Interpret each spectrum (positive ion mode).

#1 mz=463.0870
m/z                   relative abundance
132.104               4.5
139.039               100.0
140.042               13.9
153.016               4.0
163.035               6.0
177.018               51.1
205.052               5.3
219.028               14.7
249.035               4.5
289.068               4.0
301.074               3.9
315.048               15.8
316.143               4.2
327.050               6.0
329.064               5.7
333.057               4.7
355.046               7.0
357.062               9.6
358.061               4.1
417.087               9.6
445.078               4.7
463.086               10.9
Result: Ion formula probably C21H19O12+. The call may need more than this one scan. (p = 0.74). Eluted at 0.4 min.
Peak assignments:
- 139.039 = C7H7O3+
- 177.018 = C9H5O4+
- 219.028 = C11H7O5+
- 327.050 = C17H11O7+
- 355.046 = C18H11O8+
- 357.062 = C18H13O8+
- 445.078 = C21H17O11+ (loss of H2O)
- 463.086 = C21H19O12+ (precursor)
Ranked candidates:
- O=C(O)C1OC(Oc2cc(O)c3cc(O)c(-c4ccc(O)c(O)c4)[o+]c3c2)C(O)C(O)C1O as [M]+, p=13%
- O=C(O)C1OC(Oc2cc3c(O)cc(O)cc3[o+]c2-c2ccc(O)c(O)c2)C(O)C(O)C1O as [M]+, p=11%
- Scutellarein-7-glucuronide, O=C(O)C1OC(Oc2cc3oc(-c4ccc(O)cc4)cc(=O)c3c(O)c2O)C(O)C(O)C1O as [M+H]+, p=3%
- something else, p=73%

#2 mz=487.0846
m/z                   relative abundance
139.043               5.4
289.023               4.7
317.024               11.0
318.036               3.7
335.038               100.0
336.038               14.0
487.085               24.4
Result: Ion formula probably C21H20NaO12+. (p = 0.83). Eluted at 0.6 min.
Peak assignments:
- 335.038 = C13H12NaO9+
- 487.085 = C21H20NaO12+ (precursor)

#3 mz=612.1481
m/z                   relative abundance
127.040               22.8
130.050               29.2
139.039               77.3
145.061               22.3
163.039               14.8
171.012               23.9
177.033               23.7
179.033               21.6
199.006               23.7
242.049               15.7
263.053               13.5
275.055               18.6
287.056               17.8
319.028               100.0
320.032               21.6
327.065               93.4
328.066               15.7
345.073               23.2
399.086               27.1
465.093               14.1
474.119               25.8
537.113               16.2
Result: By mass alone: 145.061 C5H9N2O3+, 139.039 C7H7O3+, 130.050 C5H8NO3+. Eluted at 0.7 min.

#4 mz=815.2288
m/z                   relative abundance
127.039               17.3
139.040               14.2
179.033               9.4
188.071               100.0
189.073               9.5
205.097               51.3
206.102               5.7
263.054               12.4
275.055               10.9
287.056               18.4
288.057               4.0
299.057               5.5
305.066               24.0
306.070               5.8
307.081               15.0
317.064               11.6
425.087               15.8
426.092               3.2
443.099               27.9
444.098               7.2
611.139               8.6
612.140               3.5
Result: By mass alone: 139.040 C7H7O3+, 127.039 C6H7O3+. Eluted at 1.0 min.

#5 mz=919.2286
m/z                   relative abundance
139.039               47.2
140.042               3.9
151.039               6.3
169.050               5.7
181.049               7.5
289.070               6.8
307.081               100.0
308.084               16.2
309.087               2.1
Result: By mass alone: 169.050 C8H9O4+, 139.039 C7H7O3+. Eluted at 1.5 min.

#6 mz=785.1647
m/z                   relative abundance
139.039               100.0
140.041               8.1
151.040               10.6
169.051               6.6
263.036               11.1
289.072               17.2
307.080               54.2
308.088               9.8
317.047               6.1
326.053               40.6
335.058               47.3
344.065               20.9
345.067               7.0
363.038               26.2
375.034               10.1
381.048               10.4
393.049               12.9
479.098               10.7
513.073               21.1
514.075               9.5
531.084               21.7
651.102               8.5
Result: By mass alone: 169.051 C9H5N4+, 139.039 C7H7O3+. Eluted at 1.6 min.

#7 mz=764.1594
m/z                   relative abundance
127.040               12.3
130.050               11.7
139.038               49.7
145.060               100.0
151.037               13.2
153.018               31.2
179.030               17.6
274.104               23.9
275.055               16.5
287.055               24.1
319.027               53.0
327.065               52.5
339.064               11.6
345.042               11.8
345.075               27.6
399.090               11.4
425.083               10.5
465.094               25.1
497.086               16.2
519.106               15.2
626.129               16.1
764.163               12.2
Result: By mass alone: 145.060 C5H9N2O3+, 130.050 C5H8NO3+. Eluted at 2.8 min.

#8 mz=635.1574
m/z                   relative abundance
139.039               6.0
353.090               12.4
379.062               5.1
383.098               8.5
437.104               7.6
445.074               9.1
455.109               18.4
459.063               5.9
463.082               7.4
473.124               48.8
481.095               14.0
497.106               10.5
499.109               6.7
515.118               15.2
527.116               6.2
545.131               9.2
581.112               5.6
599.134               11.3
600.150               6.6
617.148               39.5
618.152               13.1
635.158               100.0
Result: Likely formula C27H32O16 ([M+Na]+, ion C27H32NaO16+). (p = 0.96). Eluted at 2.9 min.
Peak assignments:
- 139.039 = C7H7O3+
- 379.062 = C15H16NaO10+
- 383.098 = C17H19O10+
- 445.074 = C19H18NaO11+
- 481.095 = C19H22NaO13+
- 497.106 = C23H22NaO11+
- 499.109 = C21H23O14+
- 527.116 = C24H24NaO12+
- 545.131 = C26H25O13+ (loss of CH7NaO3)
- 581.112 = C23H26NaO16+ (loss of C4H6)
- 617.148 = C27H30NaO15+ (loss of H2O)
- 635.158 = C27H32NaO16+ (precursor)
Ranked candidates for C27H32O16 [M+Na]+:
- O=C1CC(O)(c2ccc(O)cc2)Oc2c1c(O)c(C1OC(CO)C(O)C(O)C1O)c(O)c2C1OC(CO)C(O)C(O)C1O, p=8%
- O=C(CC(=O)c1c(O)c(C2OC(CO)C(O)C(O)C2O)c(O)c(C2OC(CO)C(O)C(O)C2O)c1O)c1ccc(O)cc1, p=6%
- something else, p=86%

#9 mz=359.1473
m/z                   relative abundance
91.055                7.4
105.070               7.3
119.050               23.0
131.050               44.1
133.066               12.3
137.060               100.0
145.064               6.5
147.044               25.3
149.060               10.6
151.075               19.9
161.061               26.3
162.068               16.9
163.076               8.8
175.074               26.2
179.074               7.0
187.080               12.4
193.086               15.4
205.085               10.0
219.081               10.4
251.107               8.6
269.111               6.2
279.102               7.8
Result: [M+H-H2O]+ of C20H24O7; best candidate, uncertain: COc1cc(C(O)C(CO)Oc2ccc(C=CCO)cc2OC)ccc1O. (p = 0.57). Eluted at 3.8 min.
Peak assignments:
- 91.055 = C7H7+
- 105.070 = C8H9+
- 119.050 = C8H7O+
- 131.050 = C9H7O+
- 133.066 = C9H9O+
- 137.060 = C8H9O2+
- 145.064 = C10H9O+
- 147.044 = C9H7O2+
- 149.060 = C9H9O2+
- 151.075 = C9H11O2+
- 161.061 = C10H9O2+
- 162.068 = C10H10O2+•
- 163.076 = C10H11O2+
- 193.086 = C11H13O3+
- 205.085 = C12H13O3+
- 251.107 = C17H15O2+
- 279.102 = C18H15O3+ (loss of C2H8O3)
Ranked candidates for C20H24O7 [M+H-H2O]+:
- COc1cc(C(O)C(CO)Oc2ccc(C=CCO)cc2OC)ccc1O, p=57%
- something else, p=43%

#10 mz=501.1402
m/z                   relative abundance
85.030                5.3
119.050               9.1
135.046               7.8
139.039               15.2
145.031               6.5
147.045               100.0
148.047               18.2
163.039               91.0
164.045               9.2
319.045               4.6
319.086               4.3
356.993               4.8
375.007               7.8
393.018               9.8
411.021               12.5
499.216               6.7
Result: Ion formula probably C25H25O11+. This ion alone may not settle the call. (p = 0.78). Eluted at 4.3 min.
Peak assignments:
- 119.050 = C8H7O+
- 139.039 = C7H7O3+
- 147.045 = C9H7O2+
- 163.039 = C9H7O3+
- 319.045 = C15H11O8+

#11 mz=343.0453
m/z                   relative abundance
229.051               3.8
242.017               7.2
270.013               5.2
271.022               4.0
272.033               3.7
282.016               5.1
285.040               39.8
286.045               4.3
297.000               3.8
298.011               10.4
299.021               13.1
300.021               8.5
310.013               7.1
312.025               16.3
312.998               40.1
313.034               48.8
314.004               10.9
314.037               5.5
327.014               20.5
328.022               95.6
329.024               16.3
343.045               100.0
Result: [M+H]+ of C17H10O8; best candidate, uncertain: COc1cc2c(=O)oc3c4c(cc5c(=O)oc(c1OC)c2c35)OCO4. (p = 0.51). Eluted at 5.7 min.
Peak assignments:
- 285.040 = C15H9O6+ (loss of C2H2O2)
- 313.034 = C16H9O7+ (loss of CH2O)
- 343.045 = C17H11O8+ (precursor)
Ranked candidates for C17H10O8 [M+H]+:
- COc1cc2c(=O)oc3c4c(cc5c(=O)oc(c1OC)c2c35)OCO4, p=51%
- something else, p=49%

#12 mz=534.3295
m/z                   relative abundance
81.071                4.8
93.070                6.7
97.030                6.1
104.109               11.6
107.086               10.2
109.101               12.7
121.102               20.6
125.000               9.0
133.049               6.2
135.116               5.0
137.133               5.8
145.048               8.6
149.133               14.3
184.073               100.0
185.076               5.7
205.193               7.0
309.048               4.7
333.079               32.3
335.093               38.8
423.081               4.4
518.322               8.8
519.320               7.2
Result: By mass alone: 149.133 C11H17+, 137.133 C10H17+, 109.101 C8H13+, 107.086 C8H11+, 93.070 C7H9+. Eluted at 5.8 min.

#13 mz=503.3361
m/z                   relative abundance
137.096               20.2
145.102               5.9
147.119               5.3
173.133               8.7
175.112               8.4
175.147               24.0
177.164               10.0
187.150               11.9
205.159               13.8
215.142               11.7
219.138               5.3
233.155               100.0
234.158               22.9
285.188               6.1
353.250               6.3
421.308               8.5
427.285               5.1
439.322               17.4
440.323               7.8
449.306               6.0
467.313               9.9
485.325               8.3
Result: Likely formula C30H46O6 ([M+H]+, ion C30H47O6+). (p = 0.82). Eluted at 6.1 min.
Peak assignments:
- 137.096 = C9H13O+
- 145.102 = C11H13+
- 173.133 = C13H17+
- 175.112 = C12H15O+
- 175.147 = C13H19+
- 177.164 = C13H21+
- 205.159 = C14H21O+
- 215.142 = C15H19O+
- 219.138 = C14H19O2+
- 233.155 = C15H21O2+
- 427.285 = C27H39O4+ (loss of C3H8O2)
- 439.322 = C29H43O3+ (loss of CH2O2 + H2O)
- 449.306 = C30H41O3+ (loss of 3 H2O)

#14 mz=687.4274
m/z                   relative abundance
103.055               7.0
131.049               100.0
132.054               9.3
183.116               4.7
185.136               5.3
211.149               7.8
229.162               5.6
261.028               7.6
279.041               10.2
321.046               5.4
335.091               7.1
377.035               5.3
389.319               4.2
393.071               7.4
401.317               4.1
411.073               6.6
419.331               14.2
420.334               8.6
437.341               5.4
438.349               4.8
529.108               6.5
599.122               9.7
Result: Ion formula probably C43H59O7+. (p = 0.54). Eluted at 6.2 min.
Peak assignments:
- 103.055 = C8H7+
- 131.049 = C9H7O+
- 211.149 = C16H19+
- 335.091 = C20H15O5+
- 389.319 = C29H41+
- 419.331 = C30H43O+
- 437.341 = C30H45O2+

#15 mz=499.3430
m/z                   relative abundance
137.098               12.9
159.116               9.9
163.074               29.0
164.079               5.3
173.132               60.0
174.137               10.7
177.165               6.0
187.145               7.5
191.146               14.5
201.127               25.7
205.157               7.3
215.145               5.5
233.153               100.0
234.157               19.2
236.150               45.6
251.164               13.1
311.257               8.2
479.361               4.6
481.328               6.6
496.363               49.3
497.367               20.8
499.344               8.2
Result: Ion formula probably C31H47O5+. Eluted at 6.8 min.

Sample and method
Source given for the study: food metagenome
Instrument: maXis
Method: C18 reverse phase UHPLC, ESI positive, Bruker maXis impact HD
Extract: ethanol-water (19:1)
Material: Tea_oolong
Setting: solid material, frozen
Food category: food_source_plant
Title: GFOP - Food - Beverage - Data set 1
Tags: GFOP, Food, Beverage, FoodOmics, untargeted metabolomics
